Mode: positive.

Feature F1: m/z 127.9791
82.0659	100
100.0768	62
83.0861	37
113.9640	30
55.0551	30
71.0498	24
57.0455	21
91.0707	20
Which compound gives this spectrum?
Probably not a sample metabolite as such: iron adduct ion, FeC3H6NO+. This scan alone may not settle the call. It comes off at 1194 s. Collision energy 30.

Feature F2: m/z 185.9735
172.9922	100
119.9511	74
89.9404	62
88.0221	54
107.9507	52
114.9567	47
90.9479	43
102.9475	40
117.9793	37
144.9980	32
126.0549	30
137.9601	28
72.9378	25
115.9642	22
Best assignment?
Likely inorganic or metal-containing ion. It comes off at 1194 s. Collision energy 30.

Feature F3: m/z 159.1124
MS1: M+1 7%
72.0451	100 C3H6NO+ loss of C4H9NO
114.0551	49 C5H8NO2+ loss of C2H7N
144.9980	7
72.9378	7
130.9826	7
116.9670	5
What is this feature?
[M+H]+ of C7H14N2O2; a weak lead is N,N-dimethylmorpholine-4-carboxamide, CN(C)C(=O)N1CCOCC1 or something close to it. It comes off at 1195 s. Collision energy 30.
Ranked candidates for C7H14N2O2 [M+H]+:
N,N-dimethylmorpholine-4-carboxamide, CN(C)C(=O)N1CCOCC1 (0.48)
not listed (0.52)

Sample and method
Sample origin: Homo sapiens
Mass spectrometer: Agilent 6545 QTOF
This injection: extract: 80% methanol; material: breast cancer cells; strain: MDA-MB-231; genotype: KDM2B knockdown (shKDM2B); chromatography: Reversed phase; Agilent InfityLab Poroshell 120 SB-C18 (100 x 2.1mm, 2.7um)
Title: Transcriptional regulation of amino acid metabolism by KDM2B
